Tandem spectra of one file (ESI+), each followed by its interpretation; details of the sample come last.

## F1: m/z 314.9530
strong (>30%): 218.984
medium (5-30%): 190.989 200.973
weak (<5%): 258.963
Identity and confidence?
Reads as inorganic or metal-containing ion. Confidence 0.80. It comes off at 0.6 min.

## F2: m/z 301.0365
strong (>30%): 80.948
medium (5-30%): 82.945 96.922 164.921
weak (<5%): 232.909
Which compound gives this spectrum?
Reads as inorganic or metal-containing ion. Confidence 0.65. It comes off at 0.6 min.

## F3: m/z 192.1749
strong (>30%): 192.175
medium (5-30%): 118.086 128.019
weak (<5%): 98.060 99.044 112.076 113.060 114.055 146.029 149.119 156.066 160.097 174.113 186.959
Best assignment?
Tentative composition C13H22N+. This spectrum alone may not be enough to confirm it. It comes off at 0.7 min.

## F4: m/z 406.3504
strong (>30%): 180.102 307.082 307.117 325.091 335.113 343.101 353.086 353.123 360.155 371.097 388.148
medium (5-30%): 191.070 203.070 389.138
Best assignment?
No annotation. It comes off at 2.9 min.

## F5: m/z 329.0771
strong (>30%): 297.051 [C15H9N2O5+ loss of CH4O] 329.077 [precursor]
weak (<5%): 163.076 177.091 205.086 219.101 233.080 [C13H13O4+ loss of C3N2O2] 247.097 265.108 293.103 294.101 311.113 312.109 312.149
Which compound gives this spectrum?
Tentative composition C16H13N2O6+. Confidence 0.56. It comes off at 3.4 min.

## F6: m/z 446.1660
strong (>30%): 287.091 [C16H15O5+ loss of C3H13NO6] 315.123 [C18H19O5+ loss of CH9NO6] 319.118 [C17H19O6+ loss of C2H9NO5] 333.097 [C17H17O7+ loss of C2H11NO4] 347.112 [C18H19O7+ loss of CH9NO4] 347.150 351.108 [C17H19O8+ loss of C2H9NO3] 365.123 [C18H21O8+ loss of CH7NO3] 375.146 383.134 [C18H23O9+ loss of CH5NO2] 393.112 393.164 [C16H27NO10+•] 411.125 429.134
Identity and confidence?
Tentative composition C19H28NO11+. Confidence 0.69. It comes off at 4.0 min.

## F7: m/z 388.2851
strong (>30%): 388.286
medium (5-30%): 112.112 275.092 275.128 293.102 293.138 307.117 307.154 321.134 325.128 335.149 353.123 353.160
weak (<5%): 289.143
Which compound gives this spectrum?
Fragments with one fitting formula: 112.112 C7H14N+. It comes off at 5.5 min.

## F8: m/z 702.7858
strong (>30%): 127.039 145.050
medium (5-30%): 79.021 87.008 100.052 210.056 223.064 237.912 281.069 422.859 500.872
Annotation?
Fragments with one fitting formula: 127.039 C6H7O3+, 87.008 C3H3O3+. It comes off at 5.6 min.

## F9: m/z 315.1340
strong (>30%): 255.113 [C15H15N2O2+ loss of C2H4O2] 283.108 [C16H15N2O3+ loss of CH4O]
medium (5-30%): 159.117 [C12H15+ loss of C5H4N2O4] 163.075 [C10H11O2+ loss of C7H8N2O2] 177.091 [C11H13O2+ loss of C6H6N2O2] 191.070 [C11H11O3+ loss of C6H8N2O] 205.086 [C12H13O3+ loss of C5H6N2O] 210.092 [C14H12NO+ loss of C3H7NO3] 212.201 223.095 227.120 240.089 241.098 [C14H13N2O2+ loss of C3H6O2] 297.149
Best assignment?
Likely formula C17H18N2O4 ([M+H]+, ion C17H19N2O4+). Confidence 0.76. It comes off at 7.2 min.

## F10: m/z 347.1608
strong (>30%): 255.113 [C15H15N2O2+ loss of C3H8O3] 283.108 [C16H15N2O3+ loss of C2H8O2] 315.133 [C17H19N2O4+ loss of CH4O]
medium (5-30%): 157.101 [C12H13+ loss of C6H10N2O5] 171.117 [C13H15+ loss of C5H8N2O5] 199.112 [C14H15O+ loss of C4H8N2O4] 227.117 [C14H15N2O+ loss of C4H8O4] 241.097 [C14H13N2O2+ loss of C4H10O3] 269.154 283.168 301.115 301.180 329.138 329.175
What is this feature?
Likely formula C18H22N2O5 ([M+H]+, ion C18H23N2O5+). Confidence 0.90. It comes off at 7.2 min.

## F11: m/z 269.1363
strong (>30%): 195.102 [C11H15O3+ loss of CH7NaO2] 269.136 [precursor]
medium (5-30%): 121.101 [C9H13+ loss of C3H9NaO5] 131.086 [C10H11+ loss of C2H11NaO5] 135.081 [C9H11O+ loss of C3H11NaO4] 149.096 [C10H13O+ loss of C2H9NaO4] 163.112 [C11H15O+ loss of CH7NaO4] 177.091 [C11H13O2+ loss of CH9NaO3] 191.107 [C12H15O2+ loss of H7NaO3] 209.117 [C12H17O3+ loss of H5NaO2] 219.102 237.112
weak (<5%): 107.085 [C8H11+ loss of C4H11NaO5] 145.101 [C11H13+ loss of CH9NaO5]
Which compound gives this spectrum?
Tentatively dimethyl 2-hydroxydecanedioate, COC(=O)CCCCCCCC(O)C(=O)OC or a related isomer (C12H22O5, [M+Na]+). Another ion of the same compound would help confirm this. Confidence 0.51. It comes off at 7.7 min.

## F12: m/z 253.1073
strong (>30%): 127.039 [C6H7O3+ loss of C7H10O2] 179.071 [C10H11O3+ loss of C3H6O2] 211.133 225.112 [C12H17O4+ loss of CO]
medium (5-30%): 83.086 [C6H11+ loss of C7H6O5] 105.070 [C8H9+ loss of C5H8O5] 107.086 [C8H11+ loss of C5H6O5] 119.086 [C9H11+ loss of C4H6O5] 125.096 [C8H13O+ loss of C5H4O4] 129.055 [C6H9O3+ loss of C7H8O2] 151.076 [C9H11O2+ loss of C4H6O3] 165.091 [C10H13O2+ loss of C3H4O3] 179.107 [C11H15O2+ loss of C2H2O3] 193.086 [C11H13O3+ loss of C2H4O2]
What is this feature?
Composition C13H17O5+; not identified further. Confidence 1.00. It comes off at 8.0 min.

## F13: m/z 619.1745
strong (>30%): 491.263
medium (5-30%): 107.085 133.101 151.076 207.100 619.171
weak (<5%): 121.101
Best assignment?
Fragments with one fitting formula: 151.076 C9H11O2+, 133.101 C10H13+, 107.085 C8H11+. It comes off at 9.1 min.

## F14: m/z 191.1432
strong (>30%): 191.143 [precursor]
medium (5-30%): 81.070 [C6H9+ loss of C7H10O] 107.085 [C8H11+ loss of C5H8O] 121.065 [C8H9O+ loss of C5H10] 131.086 [C10H11+ loss of C3H8O] 135.081 [C9H11O+ loss of C4H8] 145.101 [C11H13+ loss of C2H6O] 149.096 [C10H13O+ loss of C3H6] 163.112 [C11H15O+ loss of C2H4] 173.096
weak (<5%): 117.070 [C9H9+ loss of C4H10O] 121.101 [C9H13+ loss of C4H6O] 133.101 [C10H13+ loss of C3H6O] 159.080
What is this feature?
Composition C13H19O+; not identified further. Confidence 1.00. It comes off at 9.2 min.

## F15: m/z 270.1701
strong (>30%): 85.065 [C5H9O+ loss of C9H15NO3] 127.075 [C7H11O2+ loss of C7H13NO2]
medium (5-30%): 81.070 [C6H9+ loss of C8H15NO4] 109.065 [C7H9O+ loss of C7H15NO3]
Annotation?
Tentative composition C14H24NO4+. Another ion of the same compound would help confirm this. Confidence 0.71. It comes off at 9.5 min.

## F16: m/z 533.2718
strong (>30%): 139.016 333.242 [C21H33O3+]
medium (5-30%): 79.054 [C6H7+] 81.070 [C6H9+] 91.054 [C7H7+] 93.070 [C7H9+] 95.086 [C7H11+] 105.070 [C8H9+] 107.086 [C8H11+] 119.086 [C9H11+] 121.101 [C9H13+] 133.101 [C10H13+] 161.133 [C12H17+] 213.052 [C11H10NaO3+]
Identity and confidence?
Tentative composition C27H42NaO9+. This spectrum alone may not be enough to confirm it. Confidence 0.57. It comes off at 9.5 min.

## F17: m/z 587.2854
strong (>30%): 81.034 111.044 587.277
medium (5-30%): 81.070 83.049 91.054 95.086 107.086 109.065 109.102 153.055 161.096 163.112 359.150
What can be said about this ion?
Formula candidates: C32H43O10+ (score 0.82, explains 93%). Under C32H43O10+: fragment formulas: 359.150 C20H23O6+, 163.112 C11H15O+, 161.096 C11H13O+, 153.055 C8H9O3+, 111.044 C6H7O2+, 109.102 C8H13+, 109.065 C7H9O+, 107.086 C8H11+, 95.086 C7H11+, 91.054 C7H7+, 83.049 C5H7O+, 81.070 C6H9+, 81.034 C5H5O+. It comes off at 9.6 min.

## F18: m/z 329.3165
strong (>30%): 268.263 [C17H34NO+ loss of C2H7NO]
medium (5-30%): 131.086 [C10H11+ loss of C9H30N2O2] 283.170 329.317 [precursor]
weak (<5%): 269.154
What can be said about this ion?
Tentatively N,N-dimethyl-3-(tetradecanoylamino)propan-1-amine oxide, CCCCCCCCCCCCCC(=O)NCCC[N+](C)(C)[O-] or a related isomer (C19H40N2O2, [M+H]+). Confidence 0.59. It comes off at 9.7 min.
Structure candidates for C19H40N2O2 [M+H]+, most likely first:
  N,N-dimethyl-3-(tetradecanoylamino)propan-1-amine oxide, CCCCCCCCCCCCCC(=O)NCCC[N+](C)(C)[O-], p=0.59
  other, p=0.41

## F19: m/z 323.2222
strong (>30%): 81.070 [C6H9+] 95.086 [C7H11+] 107.086 [C8H11+] 119.086 [C9H11+] 133.101 [C10H13+ loss of C9H18O4] 137.096 [C9H13O+ loss of C10H18O3] 151.112 [C10H15O+ loss of C9H16O3] 157.101 [C12H13+ loss of C7H18O4] 171.117 [C13H15+ loss of C6H16O4] 231.138 245.192 273.185 [C18H25O2+ loss of CH6O2] 291.160 291.195 [C18H27O3+ loss of CH4O]
Identity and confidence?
Tentative composition C19H31O4+. Confidence 0.79. It comes off at 9.9 min.

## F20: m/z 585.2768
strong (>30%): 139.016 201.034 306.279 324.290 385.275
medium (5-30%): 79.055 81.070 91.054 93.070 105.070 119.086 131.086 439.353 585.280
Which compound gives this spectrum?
Fragments with one fitting formula: 131.086 C10H11+, 119.086 C9H11+, 105.070 C8H9+, 93.070 C7H9+, 91.054 C7H7+, 81.070 C6H9+, 79.055 C6H7+. It comes off at 9.9 min.

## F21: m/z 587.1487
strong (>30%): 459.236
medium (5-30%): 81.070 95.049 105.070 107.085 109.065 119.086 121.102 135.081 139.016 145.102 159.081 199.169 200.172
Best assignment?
Fragments with one fitting formula: 145.102 C11H13+, 135.081 C9H11O+, 121.102 C9H13+, 119.086 C9H11+, 109.065 C7H9O+, 107.085 C8H11+, 105.070 C8H9+, 95.049 C6H7O+, 81.070 C6H9+. It comes off at 10.0 min.

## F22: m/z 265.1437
strong (>30%): 95.086 [C7H11+ loss of C8H10O4] 121.065 [C8H9O+ loss of C7H12O3] 165.127 [C11H17O+ loss of C4H4O3] 191.107 [C12H15O2+ loss of C3H6O2] 205.123 [C13H17O2+ loss of C2H4O2] 223.132 233.118 [C14H17O3+ loss of CH4O] 233.154 247.170 265.142 [precursor]
medium (5-30%): 81.070 [C6H9+ loss of C9H12O4] 121.101 [C9H13+ loss of C6H8O4] 131.086 [C10H11+ loss of C5H10O4] 173.096 [C12H13O+ loss of C3H8O3]
Annotation?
Likely formula C15H20O4 ([M+H]+, ion C15H21O4+). Confidence 0.86. It comes off at 10.0 min.

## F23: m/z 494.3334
strong (>30%): 413.254 [C22H37O7+ loss of C2H11NO2]
medium (5-30%): 97.101 [C7H13+] 107.086 [C8H11+] 109.101 [C8H13+] 125.096 [C8H13O+] 135.080 [C9H11O+] 173.117 [C9H17O3+] 203.128 [C10H19O4+]
weak (<5%): 153.091 [C9H13O2+]
Identity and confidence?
Likely formula C24H44O9 ([M+NH4]+, ion C24H48NO9+). Confidence 0.87. It comes off at 10.2 min.

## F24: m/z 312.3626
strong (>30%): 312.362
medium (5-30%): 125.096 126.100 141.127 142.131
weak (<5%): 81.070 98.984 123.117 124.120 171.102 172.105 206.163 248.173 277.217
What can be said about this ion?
Fragments with one fitting formula: 81.070 C6H9+. It comes off at 10.2 min.

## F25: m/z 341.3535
strong (>30%): 296.295 [C19H38NO+ loss of C2H7N] 341.353 [precursor]
medium (5-30%): 208.105 236.100 268.126
weak (<5%): 207.101 235.097
Best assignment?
Tentatively N-[3-(dimethylamino)propyl]hexadecanamide, CCCCCCCCCCCCCCCC(=O)NCCCN(C)C or a related isomer (C21H44N2O, [M+H]+). Class: Fatty Acyls. Confidence 0.56. It comes off at 10.2 min.
Structure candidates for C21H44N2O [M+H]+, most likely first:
  N-[3-(dimethylamino)propyl]hexadecanamide, CCCCCCCCCCCCCCCC(=O)NCCCN(C)C, p=0.56
  other, p=0.44

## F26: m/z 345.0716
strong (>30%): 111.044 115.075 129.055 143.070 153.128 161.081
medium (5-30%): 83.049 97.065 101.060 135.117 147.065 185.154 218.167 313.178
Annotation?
Formula candidates: C12H19NaO8P+ (score 0.33, explains 79%). Fragments with one fitting formula: 161.081 C7H13O4+, 153.128 C10H17O+, 143.070 C7H11O3+, 135.117 C10H15+, 129.055 C6H9O3+, 115.075 C6H11O2+, 111.044 C6H7O2+, 101.060 C5H9O2+, 97.065 C6H9O+, 83.049 C5H7O+. It comes off at 10.4 min.

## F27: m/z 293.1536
strong (>30%): 125.096 [C8H13O+ loss of C12H8O] 153.091 [C9H13O2+ loss of C11H8] 278.130 [C19H18O2+•] 293.153 [precursor]
medium (5-30%): 81.070 [C6H9+] 83.086 [C6H11+] 107.086 [C8H11+ loss of C12H10O2] 121.101 [C9H13+ loss of C11H8O2] 165.127 167.107 [C10H15O2+ loss of C10H6] 209.117 219.138 263.108 [C18H15O2+ loss of C2H6] 275.201
What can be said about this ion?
Composition C20H21O2+; not identified further. This scan alone may not settle the call. Confidence 0.97. It comes off at 10.6 min.

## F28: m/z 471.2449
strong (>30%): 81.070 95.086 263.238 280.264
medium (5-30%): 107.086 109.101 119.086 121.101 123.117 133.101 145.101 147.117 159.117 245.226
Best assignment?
Formula candidates: C21H35N4O8+ (score 0.22, explains 100%). Fragments with one fitting formula: 159.117 C12H15+, 147.117 C11H15+, 145.101 C11H13+, 133.101 C10H13+, 123.117 C9H15+, 121.101 C9H13+, 119.086 C9H11+, 109.101 C8H13+, 107.086 C8H11+, 95.086 C7H11+, 81.070 C6H9+. It comes off at 10.6 min.

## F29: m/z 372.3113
strong (>30%): 277.219 283.263 [C18H35O2+ loss of C3H7NO2] 295.228 [C18H31O3+ loss of C3H11NO] 323.198 355.226
medium (5-30%): 81.070 [C6H9+] 95.086 [C7H11+] 107.085 [C8H11+] 116.071 [C5H10NO2+] 123.117 [C9H15+] 133.102 [C10H13+] 179.143 [C12H19O+ loss of C9H23NO3] 309.240 337.301
Annotation?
Tentative composition C21H42NO4+. Confidence 0.85. It comes off at 10.7 min.
Structure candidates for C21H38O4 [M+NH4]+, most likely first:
  Rioprostil, CCCCC(C)(O)CC=CC1C(O)CC(=O)C1CCCCCCCO, p=0.30
  CCCCCC(C)(O)CCC1CCC(=O)C1CCCCCCC(=O)O, p=0.04
  other, p=0.66

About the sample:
Source given for the study: environmental samples
Acquired on: Q Exactive
Preparation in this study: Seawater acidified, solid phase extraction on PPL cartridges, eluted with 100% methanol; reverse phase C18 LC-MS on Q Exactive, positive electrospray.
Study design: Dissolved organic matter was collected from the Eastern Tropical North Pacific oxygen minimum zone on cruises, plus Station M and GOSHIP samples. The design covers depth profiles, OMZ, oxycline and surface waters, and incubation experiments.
Extract: solid phase extraction (PPL), methanol
Method: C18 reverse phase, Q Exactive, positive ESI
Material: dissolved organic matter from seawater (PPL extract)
Study: Lab ETNP 2017 and 2018
